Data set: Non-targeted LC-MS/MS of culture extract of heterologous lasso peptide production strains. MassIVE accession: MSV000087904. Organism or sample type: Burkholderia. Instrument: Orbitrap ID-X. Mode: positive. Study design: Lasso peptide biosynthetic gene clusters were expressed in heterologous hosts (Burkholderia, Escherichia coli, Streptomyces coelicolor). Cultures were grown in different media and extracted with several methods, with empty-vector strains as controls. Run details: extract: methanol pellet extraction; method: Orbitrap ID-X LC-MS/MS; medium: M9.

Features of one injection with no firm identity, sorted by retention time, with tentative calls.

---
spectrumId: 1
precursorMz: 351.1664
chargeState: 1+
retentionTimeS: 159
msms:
  - [70.0650, 754, "C4H8N+"]
  - [83.0603, 2668, "C4H7N2+"]
  - [84.0443, 2881, "C4H6NO+"]
  - [101.0712, 648, "C4H9N2O+"]
  - [120.0808, 10000, "C8H10N+"]
  - [140.0820, 2563, "C6H10N3O+"]
  - [141.0668, 628, "C6H9N2O2+"]
  - [166.0866, 3491, "C9H12NO2+"]
  - [168.0770, 2136, "C7H10N3O2+"]
  - [169.0614, 765, "C7H9N2O3+"]
  - [177.1030, 564, "C10H13N2O+"]
  - [186.0874, 782, "C7H12N3O3+"]
  - [223.1084, 510, "C11H15N2O3+"]
  - [333.1584, 447]
Annotation: Tentatively Gln-Gly-Phe, NC(=O)CCC(N)C(=O)NCC(=O)NC(Cc1ccccc1)C(=O)O or a related isomer (C16H22N4O5, [M+H]+). Class: Polypeptides.
Possible structures for C16H22N4O5 [M+H]+ (probability): Gln-Gly-Phe, NC(=O)CCC(N)C(=O)NCC(=O)NC(Cc1ccccc1)C(=O)O (0.60) | something else (0.40)

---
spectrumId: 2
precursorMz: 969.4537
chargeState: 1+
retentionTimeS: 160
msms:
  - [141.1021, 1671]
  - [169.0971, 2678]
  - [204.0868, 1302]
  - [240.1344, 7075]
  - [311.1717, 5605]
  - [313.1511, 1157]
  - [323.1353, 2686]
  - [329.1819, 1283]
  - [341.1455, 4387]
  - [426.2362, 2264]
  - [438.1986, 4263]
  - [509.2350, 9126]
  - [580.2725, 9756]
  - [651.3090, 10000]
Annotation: By mass alone: 169.0971 C8H13N2O2+, 141.1021 C7H13N2O+.

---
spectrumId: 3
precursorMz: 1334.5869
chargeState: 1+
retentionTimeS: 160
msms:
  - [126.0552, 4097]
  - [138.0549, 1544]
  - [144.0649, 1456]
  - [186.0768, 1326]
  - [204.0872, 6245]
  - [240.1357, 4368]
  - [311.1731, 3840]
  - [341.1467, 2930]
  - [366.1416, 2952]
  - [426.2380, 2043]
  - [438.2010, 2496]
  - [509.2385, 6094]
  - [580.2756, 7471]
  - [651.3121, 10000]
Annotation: By mass alone: 144.0649 C6H10NO3+, 138.0549 C7H8NO2+, 126.0552 C6H8NO2+.

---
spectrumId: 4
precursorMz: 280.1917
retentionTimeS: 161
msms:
  - [58.0652, 785, "C3H8N+"]
  - [70.0651, 1469, "C4H8N+"]
  - [81.0699, 613, "C6H9+"]
  - [84.0806, 592, "C5H10N+"]
  - [85.0285, 674, "C4H5O2+"]
  - [91.0542, 10000, "C7H7+"]
  - [97.0646, 638, "C6H9O+"]
  - [107.0568, 407]
  - [120.0808, 1633, "C8H10N+"]
  - [127.0755, 4263, "C7H11O2+"]
  - [129.1024, 929]
  - [136.1121, 731, "C9H14N+"]
  - [220.0616, 606]
  - [280.1916, 1157, "C16H26NO3+ (precursor)"]
Annotation: Ion formula probably C16H26NO3+.

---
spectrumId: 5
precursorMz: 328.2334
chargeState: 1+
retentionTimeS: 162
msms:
  - [70.0650, 1223]
  - [72.0806, 1271]
  - [72.9728, 319]
  - [86.0963, 921]
  - [89.0595, 10000, "C4H9O2+"]
  - [110.0709, 805]
  - [126.9935, 345]
  - [133.0859, 4375, "C6H13O3+"]
  - [136.0621, 657]
  - [177.1124, 736, "C8H17O4+"]
  - [240.9673, 449]
  - [283.1747, 1102, "C12H27O7+ loss of C2H7N"]
Annotation: Ion formula probably C14H34NO7+.
Possible structures for C14H30O7 [M+NH4]+ (probability): CCOCCOCCOCCOCCOCCOCCO (0.19) | CCC(O)COCCOCCOCCOCCOCCO (0.08) | something else (0.73)

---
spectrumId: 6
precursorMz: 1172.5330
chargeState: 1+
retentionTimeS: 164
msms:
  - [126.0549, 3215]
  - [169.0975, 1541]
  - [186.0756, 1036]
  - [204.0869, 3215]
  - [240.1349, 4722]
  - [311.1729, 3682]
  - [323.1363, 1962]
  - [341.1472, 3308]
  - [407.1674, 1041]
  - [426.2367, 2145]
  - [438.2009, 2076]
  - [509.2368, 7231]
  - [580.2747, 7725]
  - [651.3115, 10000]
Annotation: By mass alone: 169.0975 C8H13N2O2+, 126.0549 C6H8NO2+.

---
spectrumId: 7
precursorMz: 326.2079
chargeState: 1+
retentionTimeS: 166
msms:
  - [69.0699, 620, "C5H9+"]
  - [70.0650, 5713, "C4H8N+"]
  - [72.0807, 449, "C4H10N+"]
  - [86.0963, 994, "C5H12N+"]
  - [98.0601, 706, "C5H8NO+"]
  - [109.1011, 440, "C8H13+"]
  - [116.0705, 2656, "C5H10NO2+"]
  - [126.1278, 7427, "C8H16N+"]
  - [154.1225, 1250, "C9H16NO+"]
  - [167.1175, 559, "C9H15N2O+"]
  - [183.1497, 7363, "C10H19N2O+"]
  - [211.1445, 2308, "C11H19N2O2+"]
  - [213.1240, 10000, "C10H17N2O3+"]
  - [326.2084, 385, "C16H28N3O4+ (precursor)"]
Annotation: Tentatively Ile-Pro-Pro, CCC(C)C(N)C(=O)N1CCCC1C(=O)N1CCCC1C(=O)O or a related isomer (C16H27N3O4, [M+H]+). Class: Polypeptides.
Possible structures for C16H27N3O4 [M+H]+ (probability): Ile-Pro-Pro, CCC(C)C(N)C(=O)N1CCCC1C(=O)N1CCCC1C(=O)O (0.53) | Leu-Pro-Pro, CC(C)CC(N)C(=O)N1CCCC1C(=O)N1CCCC1C(=O)O (0.13) | something else (0.34)

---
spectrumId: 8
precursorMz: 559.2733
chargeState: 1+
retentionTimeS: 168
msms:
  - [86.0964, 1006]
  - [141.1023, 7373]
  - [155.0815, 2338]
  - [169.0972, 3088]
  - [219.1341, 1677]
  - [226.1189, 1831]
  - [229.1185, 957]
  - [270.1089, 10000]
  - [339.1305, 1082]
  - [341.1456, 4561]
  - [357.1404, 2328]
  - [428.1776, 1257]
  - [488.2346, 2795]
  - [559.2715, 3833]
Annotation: By mass alone: 169.0972 C8H13N2O2+, 155.0815 C7H11N2O2+, 141.1023 C7H13N2O+, 86.0964 C5H12N+.

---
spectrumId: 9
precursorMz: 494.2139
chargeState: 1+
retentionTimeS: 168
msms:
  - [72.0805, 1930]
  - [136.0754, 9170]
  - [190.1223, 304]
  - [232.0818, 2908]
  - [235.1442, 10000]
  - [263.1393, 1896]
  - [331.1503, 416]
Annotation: By mass alone: 136.0754 C8H10NO+, 72.0805 C4H10N+. Possible markers: 136.0754 (tyrosine immonium). Formula candidates: C23H32N3O9+, score 0.48.

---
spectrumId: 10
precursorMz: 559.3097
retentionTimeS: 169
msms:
  - [72.0807, 1725, "C4H10N+"]
  - [86.0963, 2839, "C5H12N+"]
  - [141.1022, 6748, "C7H13N2O+"]
  - [143.1179, 1532, "C7H15N2O+"]
  - [155.0816, 1804, "C7H11N2O2+"]
  - [169.0974, 2852, "C8H13N2O2+"]
  - [201.1245, 1608]
  - [219.1344, 1907]
  - [229.1190, 5913]
  - [270.1096, 10000, "C13H18O6+•"]
  - [300.1566, 5371]
  - [341.1472, 4448, "C16H23NO7+•"]
  - [357.1410, 1951, "C14H21N4O7+"]
  - [488.2370, 2683]
Annotation: Ion formula probably C24H43N6O9+.

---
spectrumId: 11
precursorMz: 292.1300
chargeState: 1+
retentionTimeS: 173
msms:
  - [60.0443, 3896, "C2H6NO+"]
  - [70.0287, 422, "C3H4NO+"]
  - [85.0393, 589, "C3H5N2O+"]
  - [91.0536, 303]
  - [115.0503, 1047, "C4H7N2O2+"]
  - [118.0649, 464, "C8H8N+"]
  - [130.0651, 886, "C9H8N+"]
  - [132.0806, 1418, "C9H10N+"]
  - [144.0810, 552, "C10H10N+"]
  - [146.0599, 2969, "C9H8NO+"]
  - [159.0919, 1097, "C10H11N2+"]
  - [188.0707, 10000, "C11H10NO2+"]
  - [205.0971, 1196, "C11H13N2O2+ loss of C3H5NO2"]
Annotation: Likely NC(CO)C(=O)NC(Cc1c[nH]c2ccccc12)C(=O)O or a close isomer (C14H17N3O4, [M+H]+). Class: Carboxylic acids and derivatives.
Possible structures for C14H17N3O4 [M+H]+ (probability): NC(CO)C(=O)NC(Cc1c[nH]c2ccccc12)C(=O)O (0.73) | something else (0.27)

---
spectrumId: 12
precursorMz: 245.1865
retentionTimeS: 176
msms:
  - [69.0697, 1196, "C5H9+"]
  - [70.0650, 1022, "C4H8N+"]
  - [86.0963, 10000, "C5H12N+"]
  - [98.0599, 226]
  - [120.0808, 828, "C8H10N+"]
Annotation: Tentatively H-Leu-Ile-OH, CCC(C)C(NC(=O)C(N)CC(C)C)C(=O)O or a related isomer (C12H24N2O3, [M+H]+). Class: Carboxylic acids and derivatives.

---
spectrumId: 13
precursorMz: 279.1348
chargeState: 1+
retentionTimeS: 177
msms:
  - [147.0918, 10000, "C9H11N2+ (*n1cnc2cc(C)c(C)cc21)"]
  - [149.0236, 401, "C8H5O3+"]
  - [219.0576, 1396]
Annotation: Likely alpha-ribazole, Cc1cc2ncn(C3OC(CO)C(O)C3O)c2cc1C (C14H18N2O4, [M+H]+). Class: Nucleoside and nucleotide analogues.
Possible structures for C14H18N2O4 [M+H]+ (probability): alpha-ribazole, Cc1cc2ncn(C3OC(CO)C(O)C3O)c2cc1C (0.79) | something else (0.21)

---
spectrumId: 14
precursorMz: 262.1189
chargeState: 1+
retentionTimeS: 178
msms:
  - [70.0650, 771, "C4H8N+"]
  - [85.0397, 2133, "C3H5N2O+"]
  - [118.0652, 978, "C8H8N+"]
  - [120.0810, 740, "C8H10N+"]
  - [121.0844, 801]
  - [130.0654, 2350, "C9H8N+"]
  - [132.0808, 4487, "C9H10N+"]
  - [144.0808, 1014, "C10H10N+"]
  - [146.0603, 4719, "C9H8NO+"]
  - [159.0918, 1583, "C10H11N2+"]
  - [170.0602, 1035, "C11H8NO+ loss of C2H8N2O2"]
  - [171.0915, 697, "C11H11N2+ loss of C2H5NO3"]
  - [188.0712, 10000, "C11H10NO2+ loss of C2H6N2O"]
  - [205.0982, 768]
Annotation: Tentatively Glycyl-tryptophan, NCC(=O)NC(Cc1c[nH]c2ccccc12)C(=O)O or a related isomer (C13H15N3O3, [M+H]+). Class: Carboxylic acids and derivatives.
Possible structures for C13H15N3O3 [M+H]+ (probability): Glycyl-tryptophan, NCC(=O)NC(Cc1c[nH]c2ccccc12)C(=O)O (0.65) | something else (0.35)

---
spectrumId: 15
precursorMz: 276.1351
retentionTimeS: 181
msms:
  - [70.0653, 530, "C4H8N+"]
  - [99.0550, 1137, "C4H7N2O+"]
  - [118.0651, 620, "C8H8N+"]
  - [130.0650, 999, "C9H8N+"]
  - [132.0807, 809, "C9H10N+"]
  - [144.0805, 684, "C10H10N+"]
  - [146.0600, 3850, "C9H8NO+"]
  - [159.0912, 531, "C10H11N2+"]
  - [180.8895, 499]
  - [188.0709, 10000, "C11H10NO2+ loss of C3H8N2O"]
  - [190.0256, 749]
  - [205.0502, 2310]
  - [205.0978, 1304, "C11H13N2O2+ loss of C3H5NO"]
  - [226.8943, 498]
Annotation: Tentatively Alanyl-tryptophan, CC(N)C(=O)NC(Cc1c[nH]c2ccccc12)C(=O)O or a related isomer (C14H17N3O3, [M+H]+). Class: Carboxylic acids and derivatives.
Possible structures for C14H17N3O3 [M+H]+ (probability): Alanyl-tryptophan, CC(N)C(=O)NC(Cc1c[nH]c2ccccc12)C(=O)O (0.68) | something else (0.32)

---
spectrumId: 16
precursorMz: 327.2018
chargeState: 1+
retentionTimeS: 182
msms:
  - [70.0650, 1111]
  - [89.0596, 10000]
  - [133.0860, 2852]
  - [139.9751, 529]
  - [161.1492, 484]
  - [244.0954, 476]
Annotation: By mass alone: 133.0860 C6H13O3+, 89.0596 C4H9O2+, 70.0650 C4H8N+. Possible markers: 133.0860 (polyethylene glycol unit), 89.0596 (polyethylene glycol unit).

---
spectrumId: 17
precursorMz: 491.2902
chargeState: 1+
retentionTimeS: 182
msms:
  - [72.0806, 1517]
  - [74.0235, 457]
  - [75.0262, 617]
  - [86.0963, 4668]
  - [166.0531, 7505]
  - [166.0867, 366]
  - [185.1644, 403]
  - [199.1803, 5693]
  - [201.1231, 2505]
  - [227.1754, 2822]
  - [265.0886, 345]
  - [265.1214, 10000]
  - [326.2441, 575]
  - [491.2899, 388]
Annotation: By mass alone: 86.0963 C5H12N+, 72.0806 C4H10N+. Possible markers: 86.0963 (leucine or isoleucine immonium). Formula candidates: C22H43N4O6S+, score 0.30; C30H39N2O4+, score 0.13.

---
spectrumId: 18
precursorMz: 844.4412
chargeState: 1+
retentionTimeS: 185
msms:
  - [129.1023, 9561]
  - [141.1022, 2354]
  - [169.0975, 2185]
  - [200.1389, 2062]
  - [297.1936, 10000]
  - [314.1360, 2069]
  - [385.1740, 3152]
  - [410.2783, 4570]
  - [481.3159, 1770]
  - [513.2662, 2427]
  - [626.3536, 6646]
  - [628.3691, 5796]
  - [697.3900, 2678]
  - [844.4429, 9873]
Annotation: By mass alone: 141.1022 C7H13N2O+, 129.1023 C6H13N2O+.

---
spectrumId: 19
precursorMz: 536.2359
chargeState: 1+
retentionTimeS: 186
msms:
  - [120.0808, 10000, "C8H10N+"]
  - [125.0707, 617, "C6H9N2O+"]
  - [177.0871, 811, "C6H13N2O4+"]
  - [185.0924, 3728, "C8H13N2O3+"]
  - [196.0609, 1537]
  - [213.0874, 2781, "C9H13N2O4+"]
  - [217.1343, 1016, "C13H17N2O+"]
  - [221.1290, 822, "C12H17N2O2+"]
  - [245.1293, 469, "C14H17N2O2+"]
  - [249.1243, 1127, "C13H17N2O3+"]
  - [306.1460, 658]
  - [342.1469, 869]
  - [360.1568, 2081]
  - [461.2047, 682]
Annotation: Ion formula probably C24H34N5O9+.

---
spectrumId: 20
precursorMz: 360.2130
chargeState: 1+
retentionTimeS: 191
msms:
  - [70.0651, 10000, "C4H8N+"]
  - [72.0807, 4512, "C4H10N+"]
  - [84.0444, 1257, "C4H6NO+"]
  - [86.0963, 6641, "C5H12N+"]
  - [102.0549, 1162, "C4H8NO2+"]
  - [116.0709, 1255, "C5H10NO2+"]
  - [120.0808, 3167, "C8H10N+"]
  - [132.1019, 2913, "C6H14NO2+"]
  - [156.1024, 773, "C8H14NO2+"]
  - [183.1132, 4375, "C9H15N2O2+"]
  - [201.1239, 3782, "C9H17N2O3+"]
  - [213.1241, 3984, "C10H17N2O3+"]
  - [215.1401, 986]
  - [217.1341, 1587, "C13H17N2O+"]
Annotation: Likely formula C16H29N3O6 ([M+H]+, ion C16H30N3O6+).

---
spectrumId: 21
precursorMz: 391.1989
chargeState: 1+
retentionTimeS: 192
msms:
  - [70.0651, 2864, "C4H8N+"]
  - [120.0807, 3127, "C8H10N+"]
  - [124.0756, 4539, "C7H10NO+"]
  - [141.1022, 1478, "C7H13N2O+"]
  - [149.0234, 4709, "C8H5O3+"]
  - [152.0708, 1542, "C8H10NO2+"]
  - [153.1025, 2125, "C8H13N2O+"]
  - [159.0917, 2275, "C10H11N2+"]
  - [166.0864, 1476, "C9H12NO2+"]
  - [181.0973, 10000, "C9H13N2O2+"]
  - [188.0709, 3674, "C11H10NO2+"]
  - [198.1239, 1143, "C9H16N3O2+"]
  - [209.0921, 2668, "C10H13N2O3+"]
  - [263.1392, 3713, "C14H19N2O3+"]
Annotation: Ion formula probably C19H27N4O5+. This scan alone may not settle the call.
Possible structures for C19H26N4O5 [M+H]+ (probability): CC(NC(=O)C1CCCN1C(=O)CN)C(=O)NC(Cc1ccccc1)C(=O)O (0.21) | something else (0.79)

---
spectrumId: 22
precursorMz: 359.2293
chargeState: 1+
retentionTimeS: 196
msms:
  - [72.0807, 10000, "C4H10N+"]
  - [83.0604, 218]
  - [84.0442, 354]
  - [86.0963, 544, "C5H12N+"]
  - [117.1022, 2045, "C5H13N2O+"]
  - [129.1023, 233]
  - [132.1018, 372]
  - [152.0703, 245]
  - [194.0816, 599, "C10H12NO3+"]
  - [197.1285, 429, "C10H17N2O2+"]
  - [211.1083, 851, "C10H15N2O3+"]
  - [228.1352, 1118]
  - [242.1505, 1029, "C11H20N3O3+"]
  - [243.1347, 573, "C11H19N2O4+"]
Annotation: Tentatively Val-Gln-Ile, CCC(C)C(NC(=O)C(CCC(N)=O)NC(=O)C(N)C(C)C)C(=O)O or a related isomer (C16H30N4O5, [M+H]+).
Possible structures for C16H30N4O5 [M+H]+ (probability): Val-Gln-Ile, CCC(C)C(NC(=O)C(CCC(N)=O)NC(=O)C(N)C(C)C)C(=O)O (0.15) | Val-Gln-Leu, CC(C)CC(NC(=O)C(CCC(N)=O)NC(=O)C(N)C(C)C)C(=O)O (0.13) | something else (0.72)

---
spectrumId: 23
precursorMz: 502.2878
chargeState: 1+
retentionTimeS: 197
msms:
  - [72.0806, 638, "C4H10N+"]
  - [84.0444, 1477, "C4H6NO+"]
  - [86.0964, 10000, "C5H12N+"]
  - [102.0548, 1986, "C4H8NO2+"]
  - [171.1131, 4578, "C8H15N2O2+"]
  - [187.0720, 1395, "C7H11N2O4+"]
  - [197.1292, 1655, "C10H17N2O2+"]
  - [203.1398, 2786, "C9H19N2O3+"]
  - [215.1394, 1158, "C10H19N2O3+"]
  - [243.1349, 948, "C11H19N2O4+"]
  - [272.1607, 750, "C12H22N3O4+"]
  - [300.1569, 5947, "C15H24O6+•"]
  - [385.2479, 853]
  - [413.2425, 735]
Annotation: Ion formula probably C22H40N5O8+. This ion alone may not settle the call.

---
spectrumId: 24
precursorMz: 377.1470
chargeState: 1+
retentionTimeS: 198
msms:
  - [69.0335, 1055, "C4H5O+"]
  - [70.0650, 839, "C4H8N+"]
  - [72.0807, 3081, "C4H10N+"]
  - [81.0339, 580, "C5H5O+"]
  - [84.0448, 645, "C4H6NO+"]
  - [86.0964, 826, "C5H12N+"]
  - [99.0441, 811, "C5H7O2+"]
  - [102.9481, 567]
  - [172.0864, 812, "C10H10N3+"]
  - [186.0504, 523, "C6H8N3O4+"]
  - [197.2281, 537]
  - [243.0887, 10000, "C14H13NO3+•"]
  - [377.1490, 1514, "C17H21N4O6+ (precursor)"]
Annotation: Likely Riboflavin, Cc1cc2nc3c(=O)[nH]c(=O)nc-3n(CC(O)C(O)C(O)CO)c2cc1C (C17H20N4O6, [M+H]+). Class: Pteridines and derivatives.
Possible structures for C17H20N4O6 [M+H]+ (probability): Riboflavin, Cc1cc2nc3c(=O)[nH]c(=O)nc-3n(CC(O)C(O)C(O)CO)c2cc1C (0.84) | something else (0.16)

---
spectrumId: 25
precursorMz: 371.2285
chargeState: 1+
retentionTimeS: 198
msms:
  - [84.0808, 589]
  - [86.0962, 978]
  - [89.0596, 10000, "C4H9O2+ (*CCOCCO)"]
  - [90.0630, 3398]
  - [133.0859, 2888, "C6H13O3+ (*CCOCCOCCO)"]
  - [134.0897, 1796]
  - [137.0238, 836, "C7H5O3+"]
  - [139.9416, 541]
  - [140.9157, 527]
  - [157.9572, 592]
  - [170.1776, 597]
Annotation: Likely Octaethylene glycol, OCCOCCOCCOCCOCCOCCOCCOCCO (C16H34O9, [M+H]+). Class: Organooxygen compounds.
Possible structures for C16H34O9 [M+H]+ (probability): Octaethylene glycol, OCCOCCOCCOCCOCCOCCOCCOCCO (0.89) | something else (0.11)

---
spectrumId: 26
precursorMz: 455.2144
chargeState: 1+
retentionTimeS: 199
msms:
  - [70.0651, 10000, "C4H8N+"]
  - [72.0806, 4580, "C4H10N+"]
  - [84.0443, 6602, "C4H6NO+"]
  - [102.0549, 6748, "C4H8NO2+"]
  - [118.0858, 2261, "C5H12NO2+"]
  - [155.1177, 753, "C8H15N2O+"]
  - [181.0977, 4668, "C9H13N2O2+"]
  - [183.1132, 8853, "C9H15N2O2+"]
  - [209.0928, 4199, "C10H13N2O3+"]
  - [211.1098, 627]
  - [229.1192, 9824, "C10H17N2O4+"]
  - [338.1352, 1238, "C15H20N3O6+"]
Annotation: Likely formula C20H30N4O8 ([M+H]+, ion C20H31N4O8+). Class: Polypeptides.
Possible structures for C20H32N4O9 [M+H-H2O]+ (probability): CC(C)C(NC(=O)C(CCC(=O)O)NC(=O)C1CCCN1C(=O)C(N)CCC(=O)O)C(=O)O (in silico) (0.10) | something else (0.90)

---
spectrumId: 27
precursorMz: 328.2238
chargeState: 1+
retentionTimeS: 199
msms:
  - [70.0650, 10000, "C4H8N+"]
  - [72.0806, 1122, "C4H10N+"]
  - [86.0963, 1177, "C5H12N+"]
  - [87.9319, 203]
  - [141.1022, 507, "C7H13N2O+"]
  - [169.1345, 469]
  - [183.1487, 260]
  - [215.1397, 2717, "C10H19N2O3+"]
  - [229.1556, 1892, "C11H21N2O3+ loss of C5H9NO"]
  - [233.7982, 213]
  - [249.1123, 217]
Annotation: Tentatively CCC(C)C(NC(=O)C1CCCN1C(=O)C(N)C(C)C)C(=O)O or a related isomer (C16H29N3O4, [M+H]+).
Possible structures for C16H29N3O4 [M+H]+ (probability): Ile-Pro-Val, CCC(C)C(N)C(=O)N1CCCC1C(=O)NC(C(=O)O)C(C)C (0.28) | Leu-Pro-Val, CC(C)CC(N)C(=O)N1CCCC1C(=O)NC(C(=O)O)C(C)C (0.10) | CCC(C)C(NC(=O)C1CCCN1C(=O)C(N)C(C)C)C(=O)O (0.03) | something else (0.59)

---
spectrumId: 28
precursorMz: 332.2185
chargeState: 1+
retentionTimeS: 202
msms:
  - [72.0806, 10000, "C4H10N+"]
  - [74.0599, 3608, "C3H8NO+"]
  - [84.0442, 370]
  - [84.0810, 378]
  - [86.0962, 1331, "C5H12N+"]
  - [111.0913, 277]
  - [128.1070, 3462, "C7H14NO+"]
  - [132.1019, 1003, "C6H14NO2+"]
  - [138.0918, 551, "C8H12NO+"]
  - [173.1289, 2776, "C8H17N2O2+"]
  - [187.1440, 671, "C9H19N2O2+"]
  - [201.1237, 1171, "C9H17N2O3+"]
  - [233.1505, 2186, "C10H21N2O4+ loss of C5H9NO"]
  - [257.8534, 251]
Annotation: Likely formula C15H29N3O5 ([M+H]+, ion C15H30N3O5+). Class: Polypeptides.
Possible structures for C15H29N3O5 [M+H]+ (probability): Val-Thr-Leu, CC(C)CC(NC(=O)C(NC(=O)C(N)C(C)C)C(C)O)C(=O)O (0.16) | Val-Thr-Ile, CCC(C)C(NC(=O)C(NC(=O)C(N)C(C)C)C(C)O)C(=O)O (0.06) | something else (0.78)

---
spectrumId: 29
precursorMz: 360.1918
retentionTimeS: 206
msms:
  - [62.0602, 253]
  - [70.0655, 10000, "C4H8N+"]
  - [84.0814, 398]
  - [86.0967, 392]
  - [98.0606, 547, "C5H8NO+"]
  - [102.0920, 2661, "C5H12NO+"]
  - [116.0714, 1653, "C5H10NO2+"]
  - [120.0816, 2998, "C8H10N+"]
  - [123.1176, 385]
  - [146.1187, 1140]
  - [159.0663, 1089]
  - [213.1255, 4187, "C13H15N3+•"]
  - [217.1359, 1604]
  - [245.1311, 565]
Annotation: Likely Phe-Pro-Pro, NC(Cc1ccccc1)C(=O)N1CCCC1C(=O)N1CCCC1C(=O)O or a close isomer (C19H25N3O4, [M+H]+). Class: Polypeptides.
Possible structures for C19H25N3O4 [M+H]+ (probability): Phe-Pro-Pro, NC(Cc1ccccc1)C(=O)N1CCCC1C(=O)N1CCCC1C(=O)O (0.71) | something else (0.29)
